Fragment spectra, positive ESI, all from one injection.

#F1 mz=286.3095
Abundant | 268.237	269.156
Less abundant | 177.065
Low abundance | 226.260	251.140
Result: Tentative composition C18H40NO+. This scan alone may not settle the call. Much of the strong signal is not assigned to this ion. Eluted at 32.7 min.

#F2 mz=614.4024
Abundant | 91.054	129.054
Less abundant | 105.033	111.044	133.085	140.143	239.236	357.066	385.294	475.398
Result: C36H56NO7+; most likely C36H52O7 as [M+NH4]+. No structure assigned. Eluted at 34.9 min.
Peaks: 91.054 = C7H7+ | 105.033 = C7H5O+ | 111.044 = C6H7O2+ | 129.054 = C6H9O3+ | 239.236 = C16H31O+ | 385.294 = C22H41O5+
Possible structures for C36H52O7 [M+NH4]+ (probability): CCCCCCCCCCCCCCCC(=O)OCC(O)C1OC(c2ccccc2)OC2COC(c3ccccc3)OC21: 0.18 | CC(C)CCCCCCCCCCCCC(=O)OCC(O)C1OC(c2ccccc2)OC2COC(c3ccccc3)OC21: 0.10 | not listed: 0.72

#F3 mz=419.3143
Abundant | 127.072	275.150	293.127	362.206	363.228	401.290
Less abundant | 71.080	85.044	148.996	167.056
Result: Tentative composition C26H43O4+. This scan alone may not settle the call. Much of the strong signal is not assigned to this ion. Eluted at 37.0 min.

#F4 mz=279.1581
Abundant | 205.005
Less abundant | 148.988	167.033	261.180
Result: The ion is C16H23O4+. This scan alone may not settle the call. Much of the strong signal is not assigned to this ion. Eluted at 32.7 min.

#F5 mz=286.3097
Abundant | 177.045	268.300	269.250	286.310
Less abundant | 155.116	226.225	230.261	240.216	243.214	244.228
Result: C18H40NO+; most likely C18H39NO as [M+H]+. No structure assigned. Eluted at 35.8 min.

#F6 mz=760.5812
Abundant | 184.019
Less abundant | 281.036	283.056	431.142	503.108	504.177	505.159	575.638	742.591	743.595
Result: Tentative composition C42H83NO8P+. Much of the strong signal is not assigned to this ion. Eluted at 32.6 min.

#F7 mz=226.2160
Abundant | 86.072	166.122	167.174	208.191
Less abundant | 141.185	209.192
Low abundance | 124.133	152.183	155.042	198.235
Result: Tentative composition C14H28NO+. This scan alone may not settle the call. Much of the strong signal is not assigned to this ion. Eluted at 33.9 min.

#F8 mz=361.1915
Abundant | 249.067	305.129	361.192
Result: C21H30O3P+; most likely C21H29O3P as [M+H]+. No structure assigned. Eluted at 36.4 min.
Peaks: 249.067 = C13H14O3P+ | 305.129 = C17H22O3P+ | 361.192 = C21H30O3P+ (precursor)
Possible structures for C21H29O3P [M+H]+ (probability): CC(C)(C)c1ccc(OP(C)(=O)Oc2ccc(C(C)(C)C)cc2)cc1: 0.20 | CC(C)(C)c1ccccc1OP(C)(=O)Oc1ccccc1C(C)(C)C (in silico): 0.04 | not listed: 0.76

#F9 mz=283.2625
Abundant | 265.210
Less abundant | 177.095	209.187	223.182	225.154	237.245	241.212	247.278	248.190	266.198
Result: Tentative composition C18H35O2+. This scan alone may not settle the call. Much of the strong signal is not assigned to this ion. Eluted at 33.9 min.

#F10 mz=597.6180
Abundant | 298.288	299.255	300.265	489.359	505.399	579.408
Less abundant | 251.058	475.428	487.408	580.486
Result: Tentative composition C38H79N2O2+. The selected precursor is its M+2 isotope peak. Eluted at 35.0 min.

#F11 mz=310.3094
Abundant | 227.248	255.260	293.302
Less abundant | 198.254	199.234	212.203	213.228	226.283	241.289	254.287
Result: Tentative composition C20H40NO+. Much of the strong signal is not assigned to this ion. Eluted at 32.9 min.

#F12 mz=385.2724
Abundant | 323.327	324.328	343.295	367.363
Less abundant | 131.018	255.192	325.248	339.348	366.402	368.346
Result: Tentative composition C25H37O3+. This scan alone may not settle the call. Much of the strong signal is not assigned to this ion. Eluted at 35.7 min.

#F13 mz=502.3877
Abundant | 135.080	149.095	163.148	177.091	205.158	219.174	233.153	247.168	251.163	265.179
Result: Ranked ion formulas (unconfirmed): C31H52NO4+ (100% of fragment height). If C31H52NO4+: main product ions: 265.179 C16H25O3+, 251.163 C15H23O3+, 247.168 C16H23O2+, 233.153 C15H21O2+, 219.174 C15H23O+, 205.158 C14H21O+, 177.091 C11H13O2+, 163.148 C12H19+, 149.095 C10H13O+, 135.080 C9H11O+. Eluted at 34.2 min.

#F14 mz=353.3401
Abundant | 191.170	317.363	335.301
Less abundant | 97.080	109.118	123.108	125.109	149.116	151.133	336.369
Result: The ion is C23H45O2+. This scan alone may not settle the call. Much of the strong signal is not assigned to this ion. Eluted at 32.8 min.

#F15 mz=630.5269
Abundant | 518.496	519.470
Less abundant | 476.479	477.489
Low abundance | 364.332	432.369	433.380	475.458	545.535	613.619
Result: Reads as inorganic or metal-containing ion. This scan alone may not settle the call. Eluted at 34.0 min.

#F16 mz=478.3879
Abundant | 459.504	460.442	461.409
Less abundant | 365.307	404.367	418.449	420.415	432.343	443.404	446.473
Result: Tentative composition C29H52NO4+. This scan alone may not settle the call. Much of the strong signal is not assigned to this ion. Eluted at 33.8 min.

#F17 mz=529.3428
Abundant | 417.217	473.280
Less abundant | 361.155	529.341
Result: Tentative composition C32H50O4P+. Eluted at 34.7 min.
Peaks: 361.155 = C20H26O4P+ | 417.217 = C24H34O4P+ | 473.280 = C28H42O4P+ | 529.341 = C32H50O4P+ (precursor)

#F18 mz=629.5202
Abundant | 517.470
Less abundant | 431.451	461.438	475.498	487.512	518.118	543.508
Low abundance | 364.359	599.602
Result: Reads as inorganic or metal-containing ion. This scan alone may not settle the call. Eluted at 34.2 min.

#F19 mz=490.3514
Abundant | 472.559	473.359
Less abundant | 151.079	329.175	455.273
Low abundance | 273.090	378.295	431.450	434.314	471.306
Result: Tentative composition C29H48NO5+. This scan alone may not settle the call. Much of the strong signal is not assigned to this ion. Eluted at 33.5 min.

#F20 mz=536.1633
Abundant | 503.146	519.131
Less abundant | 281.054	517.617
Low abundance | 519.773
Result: Reads as siloxane background ion. This scan alone may not settle the call. Eluted at 35.2 min.

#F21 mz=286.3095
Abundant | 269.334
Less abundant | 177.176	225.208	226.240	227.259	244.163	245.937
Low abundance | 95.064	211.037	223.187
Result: Tentative composition C18H40NO+. This scan alone may not settle the call. Eluted at 33.8 min.

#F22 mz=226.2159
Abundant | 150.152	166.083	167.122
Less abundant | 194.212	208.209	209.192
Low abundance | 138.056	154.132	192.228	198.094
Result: Tentative composition C14H28NO+. This scan alone may not settle the call. Much of the strong signal is not assigned to this ion. Eluted at 35.6 min.

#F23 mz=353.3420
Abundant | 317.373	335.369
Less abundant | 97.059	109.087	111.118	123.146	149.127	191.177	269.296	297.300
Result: Tentative composition C23H45O2+. This scan alone may not settle the call. Much of the strong signal is not assigned to this ion. Eluted at 33.9 min.

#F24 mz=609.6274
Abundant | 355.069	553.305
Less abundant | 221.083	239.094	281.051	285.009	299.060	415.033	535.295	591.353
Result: Reads as siloxane background ion. Eluted at 34.8 min.

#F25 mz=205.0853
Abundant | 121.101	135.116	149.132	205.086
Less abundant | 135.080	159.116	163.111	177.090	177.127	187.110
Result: The ion is C12H13O3+. Eluted at 35.5 min.

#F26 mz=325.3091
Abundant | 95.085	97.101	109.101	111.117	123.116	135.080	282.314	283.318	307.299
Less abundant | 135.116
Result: C21H41O2+; most likely C21H40O2 as [M+H]+. No structure assigned. Eluted at 34.8 min.
Peaks: 95.085 = C7H11+ | 97.101 = C7H13+ | 109.101 = C8H13+ | 111.117 = C8H15+ | 123.116 = C9H15+ | 135.116 = C10H15+ | 307.299 = C21H39O+

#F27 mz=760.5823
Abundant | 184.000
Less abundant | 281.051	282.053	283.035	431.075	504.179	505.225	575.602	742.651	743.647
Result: A weak lead: PC 34:1, C42H82NO8P, [M+H]+. Eluted at 33.7 min.
Peaks: 184.000 = C3H7NO6P+

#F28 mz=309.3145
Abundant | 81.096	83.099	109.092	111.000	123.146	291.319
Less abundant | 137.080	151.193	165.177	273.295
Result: The ion is C21H41O+. This scan alone may not settle the call. Much of the strong signal is not assigned to this ion. Eluted at 34.6 min.

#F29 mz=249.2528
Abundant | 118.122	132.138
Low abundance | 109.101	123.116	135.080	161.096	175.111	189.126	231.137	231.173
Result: Small ions: 132.138 C7H18NO+, 118.122 C6H16NO+. Eluted at 35.9 min.

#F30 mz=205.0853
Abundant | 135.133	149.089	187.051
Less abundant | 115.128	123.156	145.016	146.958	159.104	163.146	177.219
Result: The ion is C12H13O3+. This scan alone may not settle the call. Much of the strong signal is not assigned to this ion. Eluted at 33.6 min.

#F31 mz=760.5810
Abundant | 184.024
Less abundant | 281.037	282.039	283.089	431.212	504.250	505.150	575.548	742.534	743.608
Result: Tentative composition C42H83NO8P+. Eluted at 35.4 min.
Peaks: 184.024 = C7H6NO5+ | 575.548 = C35H76O3P+

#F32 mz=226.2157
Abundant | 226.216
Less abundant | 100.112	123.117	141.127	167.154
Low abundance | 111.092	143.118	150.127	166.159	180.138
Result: Tentative composition C14H28NO+. This spectrum alone may not be enough to confirm it. Eluted at 32.8 min.
Peaks: 100.112 = C6H14N+ | 123.117 = C9H15+ | 141.127 = C9H17O+ | 166.159 = C11H20N+ | 226.216 = C14H28NO+ (precursor)

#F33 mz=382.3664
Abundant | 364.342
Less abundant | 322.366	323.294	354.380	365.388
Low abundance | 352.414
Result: Tentative composition C24H48NO2+. Much of the strong signal is not assigned to this ion. Eluted at 35.8 min.

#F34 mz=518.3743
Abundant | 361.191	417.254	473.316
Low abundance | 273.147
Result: Precursor loses C2H7N to 473.316. Ranked ion formulas (unconfirmed): C31H53NO3P+ (97% of fragment height). Eluted at 36.8 min.

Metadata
Organism or sample type: Homo sapiens
Mass spectrometer: LTQ Orbitrap Velos
Method: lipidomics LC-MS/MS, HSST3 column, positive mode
Material: primary lung fibroblasts
Treatment: mock infection (control)
Time: 24 h
Title: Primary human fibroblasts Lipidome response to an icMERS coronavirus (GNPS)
